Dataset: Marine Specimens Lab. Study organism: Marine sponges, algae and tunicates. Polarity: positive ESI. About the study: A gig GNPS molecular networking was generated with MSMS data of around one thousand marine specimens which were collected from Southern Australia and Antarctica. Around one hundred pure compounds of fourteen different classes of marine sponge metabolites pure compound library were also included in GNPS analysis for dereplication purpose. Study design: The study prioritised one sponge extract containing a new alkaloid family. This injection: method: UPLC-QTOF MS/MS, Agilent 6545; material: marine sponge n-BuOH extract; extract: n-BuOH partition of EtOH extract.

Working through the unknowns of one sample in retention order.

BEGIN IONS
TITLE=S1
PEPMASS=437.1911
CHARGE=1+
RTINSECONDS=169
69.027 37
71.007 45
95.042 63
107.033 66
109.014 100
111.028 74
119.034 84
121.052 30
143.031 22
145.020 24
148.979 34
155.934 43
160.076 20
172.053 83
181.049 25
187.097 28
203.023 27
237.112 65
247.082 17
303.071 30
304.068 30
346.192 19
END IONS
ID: Tentatively Eplerenone, COC(=O)C1CC2=CC(=O)CCC2(C)C23OC2CC2(C)C(CCC24CCC(=O)O4)C13 (C24H30O6, [M+Na]+). This scan alone may not settle the call. Confidence 0.53.
Possible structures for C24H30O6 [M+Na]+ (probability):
Eplerenone, COC(=O)C1CC2=CC(=O)CCC2(C)C23OC2CC2(C)C(CCC24CCC(=O)O4)C13 0.53
something else 0.47
Peak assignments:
107.033 C3H7O4+
109.014 C2H5O5+
111.028 C2H7O5+
119.034 C4H7O4+
143.031 C4H8NaO4+
181.049 C9H9O4+
187.097 C9H15O4+
237.112 C13H17O4+

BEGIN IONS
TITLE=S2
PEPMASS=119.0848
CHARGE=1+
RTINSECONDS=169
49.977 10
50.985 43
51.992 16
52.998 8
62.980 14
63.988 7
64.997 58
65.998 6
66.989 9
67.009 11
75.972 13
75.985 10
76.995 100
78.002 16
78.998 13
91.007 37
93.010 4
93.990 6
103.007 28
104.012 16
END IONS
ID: Composition C9H11+; not identified further. This scan alone may not settle the call. Much of the strong signal is not assigned to this ion.

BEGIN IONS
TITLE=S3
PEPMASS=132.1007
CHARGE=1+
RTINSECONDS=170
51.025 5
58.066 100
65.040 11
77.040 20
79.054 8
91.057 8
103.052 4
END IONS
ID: Composition C6H14NO2+; not identified further. This scan alone may not settle the call. Confidence 0.97.
Possible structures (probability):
(3-hydroxy-2-oxopropyl)-trimethylazanium, C[N+](C)(C)CC(=O)CO as [M]+ 0.04
Alanine betaine, CC(C(=O)[O-])[N+](C)(C)C as [M]+ 0.04
(2-methoxy-2-oxoethyl)-trimethylazanium, COC(=O)C[N+](C)(C)C as [M]+ 0.03
something else 0.89
Peak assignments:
58.066 C3H8N+ (C3H6O2 lost)
79.054 C6H7+ (2 H2O + NH3 lost)

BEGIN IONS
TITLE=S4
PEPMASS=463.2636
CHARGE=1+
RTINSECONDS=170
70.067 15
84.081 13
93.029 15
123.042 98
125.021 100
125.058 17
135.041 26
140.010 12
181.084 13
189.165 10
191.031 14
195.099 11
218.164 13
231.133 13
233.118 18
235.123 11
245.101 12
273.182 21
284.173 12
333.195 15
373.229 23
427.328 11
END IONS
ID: Low-mass fragments fit 84.081 C5H10N+.

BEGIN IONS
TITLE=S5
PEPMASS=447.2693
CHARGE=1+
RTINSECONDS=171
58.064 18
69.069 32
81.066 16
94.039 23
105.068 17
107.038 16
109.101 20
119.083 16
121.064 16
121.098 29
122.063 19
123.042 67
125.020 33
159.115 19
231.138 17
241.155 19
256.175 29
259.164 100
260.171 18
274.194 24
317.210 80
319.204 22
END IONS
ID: Low-mass fragments fit 109.101 C8H13+, 69.069 C5H9+.

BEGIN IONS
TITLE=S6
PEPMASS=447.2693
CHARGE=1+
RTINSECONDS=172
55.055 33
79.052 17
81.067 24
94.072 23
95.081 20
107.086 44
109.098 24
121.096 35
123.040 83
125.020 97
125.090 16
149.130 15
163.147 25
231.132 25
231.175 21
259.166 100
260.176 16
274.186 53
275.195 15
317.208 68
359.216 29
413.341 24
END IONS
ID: Low-mass fragments fit 107.086 C8H11+, 55.055 C4H7+.

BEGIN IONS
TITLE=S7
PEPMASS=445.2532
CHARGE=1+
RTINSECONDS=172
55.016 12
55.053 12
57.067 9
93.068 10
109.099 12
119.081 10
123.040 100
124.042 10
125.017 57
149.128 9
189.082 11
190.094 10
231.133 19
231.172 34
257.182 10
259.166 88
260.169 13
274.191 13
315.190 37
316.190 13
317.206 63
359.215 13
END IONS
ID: Low-mass fragments fit 55.053 C4H7+.

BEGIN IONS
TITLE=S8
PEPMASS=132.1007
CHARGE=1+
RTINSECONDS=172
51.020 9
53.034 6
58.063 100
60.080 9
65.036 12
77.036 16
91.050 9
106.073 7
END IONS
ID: Composition C6H14NO2+; not identified further. This scan alone may not settle the call. Much of the strong signal is not assigned to this ion.

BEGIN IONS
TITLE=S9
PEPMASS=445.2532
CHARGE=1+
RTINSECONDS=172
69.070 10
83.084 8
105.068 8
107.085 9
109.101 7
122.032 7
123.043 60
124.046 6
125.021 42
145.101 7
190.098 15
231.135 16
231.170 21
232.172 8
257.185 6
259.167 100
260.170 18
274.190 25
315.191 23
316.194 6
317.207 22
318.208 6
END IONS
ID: Low-mass fragments fit 145.101 C11H13+, 107.085 C8H11+, 69.070 C5H9+.

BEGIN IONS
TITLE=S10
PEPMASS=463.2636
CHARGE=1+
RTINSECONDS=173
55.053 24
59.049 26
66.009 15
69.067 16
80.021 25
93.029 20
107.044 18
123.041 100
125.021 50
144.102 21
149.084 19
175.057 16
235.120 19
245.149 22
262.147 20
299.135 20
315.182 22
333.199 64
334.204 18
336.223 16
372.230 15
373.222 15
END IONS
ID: Low-mass fragments fit 59.049 C3H7O+, 55.053 C4H7+.

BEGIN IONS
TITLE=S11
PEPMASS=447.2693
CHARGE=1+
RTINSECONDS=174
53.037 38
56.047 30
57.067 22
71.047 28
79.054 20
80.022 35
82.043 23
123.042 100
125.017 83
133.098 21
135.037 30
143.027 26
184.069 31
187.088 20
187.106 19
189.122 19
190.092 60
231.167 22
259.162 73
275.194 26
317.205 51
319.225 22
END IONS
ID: No annotation.

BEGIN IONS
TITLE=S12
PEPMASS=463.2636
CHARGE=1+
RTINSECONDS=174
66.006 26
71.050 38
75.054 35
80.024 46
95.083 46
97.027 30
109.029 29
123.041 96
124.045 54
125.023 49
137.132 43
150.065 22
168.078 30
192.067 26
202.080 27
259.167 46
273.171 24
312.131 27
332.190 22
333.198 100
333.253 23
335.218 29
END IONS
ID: Low-mass fragments fit 75.054 C2H7N2O+, 71.050 C4H7O+.

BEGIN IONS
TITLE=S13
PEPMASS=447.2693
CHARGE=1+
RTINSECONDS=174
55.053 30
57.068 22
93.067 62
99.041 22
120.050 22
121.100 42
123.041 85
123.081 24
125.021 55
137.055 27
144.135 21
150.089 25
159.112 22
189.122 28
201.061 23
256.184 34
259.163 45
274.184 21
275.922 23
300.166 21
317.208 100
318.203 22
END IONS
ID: Unassigned.

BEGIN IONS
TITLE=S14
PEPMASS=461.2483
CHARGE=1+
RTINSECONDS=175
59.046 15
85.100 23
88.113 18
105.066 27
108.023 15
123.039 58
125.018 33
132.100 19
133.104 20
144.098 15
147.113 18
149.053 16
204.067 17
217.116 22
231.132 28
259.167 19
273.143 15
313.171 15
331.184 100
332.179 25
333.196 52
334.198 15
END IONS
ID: Ion formula probably C24H38NaO7+. The call may need more than this one scan. Much of the strong signal is not assigned to this ion.

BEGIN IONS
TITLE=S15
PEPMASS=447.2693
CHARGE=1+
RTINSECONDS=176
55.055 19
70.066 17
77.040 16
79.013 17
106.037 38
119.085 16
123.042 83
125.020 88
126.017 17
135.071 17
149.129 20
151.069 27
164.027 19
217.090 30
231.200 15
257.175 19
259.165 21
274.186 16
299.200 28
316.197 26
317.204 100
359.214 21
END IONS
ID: Low-mass fragments fit 70.066 C4H8N+, 55.055 C4H7+.
